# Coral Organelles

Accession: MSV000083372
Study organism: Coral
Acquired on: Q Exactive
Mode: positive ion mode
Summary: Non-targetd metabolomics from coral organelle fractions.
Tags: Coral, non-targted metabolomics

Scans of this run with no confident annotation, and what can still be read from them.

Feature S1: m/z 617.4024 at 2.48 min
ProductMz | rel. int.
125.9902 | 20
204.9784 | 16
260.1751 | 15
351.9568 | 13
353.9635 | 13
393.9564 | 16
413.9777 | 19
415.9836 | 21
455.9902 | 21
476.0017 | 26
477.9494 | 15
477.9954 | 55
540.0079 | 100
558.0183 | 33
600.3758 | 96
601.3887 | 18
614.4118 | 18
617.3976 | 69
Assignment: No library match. Formula: undetermined. Mass differences fit NH3 to 600.3758.

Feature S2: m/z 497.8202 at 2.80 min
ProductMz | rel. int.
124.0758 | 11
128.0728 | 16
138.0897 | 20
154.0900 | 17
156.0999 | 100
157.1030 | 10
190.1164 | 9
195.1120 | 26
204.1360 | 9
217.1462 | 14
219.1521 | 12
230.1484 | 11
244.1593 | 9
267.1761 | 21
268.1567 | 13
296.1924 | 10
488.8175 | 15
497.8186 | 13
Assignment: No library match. Formula: undetermined. Low-mass fragments fit 124.0758 C7H10NO+.

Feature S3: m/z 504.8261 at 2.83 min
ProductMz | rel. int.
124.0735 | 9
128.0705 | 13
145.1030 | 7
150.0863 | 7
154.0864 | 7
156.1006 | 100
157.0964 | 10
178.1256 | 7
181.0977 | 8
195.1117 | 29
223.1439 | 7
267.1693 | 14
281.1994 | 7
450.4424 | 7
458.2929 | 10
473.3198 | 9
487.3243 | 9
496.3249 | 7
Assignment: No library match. Formula: undetermined. Low-mass fragments fit 154.0864 C8H12NO2+, 128.0705 C6H10NO2+.

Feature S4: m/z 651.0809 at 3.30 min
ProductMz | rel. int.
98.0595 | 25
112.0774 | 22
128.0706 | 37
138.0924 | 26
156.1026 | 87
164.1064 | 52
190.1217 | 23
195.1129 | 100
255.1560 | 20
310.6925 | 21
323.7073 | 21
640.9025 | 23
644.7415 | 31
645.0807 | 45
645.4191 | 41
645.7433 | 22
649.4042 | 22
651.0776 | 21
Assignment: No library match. Formula: undetermined. Low-mass fragments fit 156.1026 C8H14NO2+, 128.0706 C6H10NO2+.

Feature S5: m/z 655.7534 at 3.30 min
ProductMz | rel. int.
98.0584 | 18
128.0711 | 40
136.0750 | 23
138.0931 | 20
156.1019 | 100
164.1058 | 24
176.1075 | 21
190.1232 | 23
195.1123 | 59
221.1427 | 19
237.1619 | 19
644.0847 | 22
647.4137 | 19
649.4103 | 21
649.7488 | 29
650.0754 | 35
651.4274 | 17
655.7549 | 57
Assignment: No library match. Formula: undetermined. Low-mass fragments fit 156.1019 C8H14NO2+, 128.0711 C6H10NO2+.

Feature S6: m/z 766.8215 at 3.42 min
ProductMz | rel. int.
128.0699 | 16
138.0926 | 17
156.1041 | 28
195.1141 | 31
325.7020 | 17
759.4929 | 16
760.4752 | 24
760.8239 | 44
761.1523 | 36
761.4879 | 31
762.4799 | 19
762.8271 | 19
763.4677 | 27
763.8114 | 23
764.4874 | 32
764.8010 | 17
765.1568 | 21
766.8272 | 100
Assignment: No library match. Formula: undetermined.

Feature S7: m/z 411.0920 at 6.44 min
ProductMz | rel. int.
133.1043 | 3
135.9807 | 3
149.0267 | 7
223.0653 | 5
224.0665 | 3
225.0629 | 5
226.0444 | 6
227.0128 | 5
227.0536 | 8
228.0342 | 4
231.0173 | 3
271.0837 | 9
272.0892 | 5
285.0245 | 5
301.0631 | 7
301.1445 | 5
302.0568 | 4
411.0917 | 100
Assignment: Best ion formula, uncertain: C20H15F3N2NaO3+. Another ion of the same compound would help confirm this.
Annotated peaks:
- 135.9807 = C4FNNaO2+
- 224.0665 = C10H10F3NNa+ loss of C10H5NO3
- 271.0837 = C16H12N2NaO+ loss of C4H3F3O2
- 285.0245 = C13H5F3N2NaO+ loss of C7H10O2
- 301.0631 = C18H11FNaO2+ loss of C2H4F2N2O
- 411.0917 = C20H15F3N2NaO3+ (precursor)

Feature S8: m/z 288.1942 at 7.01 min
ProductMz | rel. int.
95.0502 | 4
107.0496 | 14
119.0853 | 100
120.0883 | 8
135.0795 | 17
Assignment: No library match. Formula: undetermined. Low-mass fragments fit 119.0853 C9H11+, 107.0496 C7H7O+.

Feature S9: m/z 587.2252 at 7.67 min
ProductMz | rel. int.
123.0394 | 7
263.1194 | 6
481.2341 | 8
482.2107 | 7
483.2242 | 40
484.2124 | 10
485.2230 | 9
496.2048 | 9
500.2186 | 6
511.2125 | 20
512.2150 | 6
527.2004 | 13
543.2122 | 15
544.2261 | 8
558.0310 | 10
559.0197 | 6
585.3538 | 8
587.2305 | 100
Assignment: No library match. Formula: undetermined. Mass differences fit C12H20O10 to 263.1194.

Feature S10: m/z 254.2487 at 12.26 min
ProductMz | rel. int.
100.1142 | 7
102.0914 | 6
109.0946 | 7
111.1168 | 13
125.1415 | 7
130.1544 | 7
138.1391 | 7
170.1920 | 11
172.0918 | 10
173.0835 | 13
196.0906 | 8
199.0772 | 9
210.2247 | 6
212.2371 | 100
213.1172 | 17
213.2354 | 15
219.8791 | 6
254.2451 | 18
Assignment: Likely formula C16H31NO ([M+H]+, ion C16H32NO+). This scan alone may not settle the call.
Annotated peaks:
- 102.0914 = C5H12NO+ loss of C11H20
- 111.1168 = C8H15+ loss of C8H17NO
- 212.2371 = C14H30N+ loss of C2H2O
- 254.2451 = C16H32NO+ (precursor)

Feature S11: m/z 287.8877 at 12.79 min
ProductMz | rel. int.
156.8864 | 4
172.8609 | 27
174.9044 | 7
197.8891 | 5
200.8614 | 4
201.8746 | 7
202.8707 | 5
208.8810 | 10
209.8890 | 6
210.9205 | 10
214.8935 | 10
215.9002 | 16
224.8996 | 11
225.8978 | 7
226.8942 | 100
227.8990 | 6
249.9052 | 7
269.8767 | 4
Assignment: Reads as inorganic or metal-containing ion.
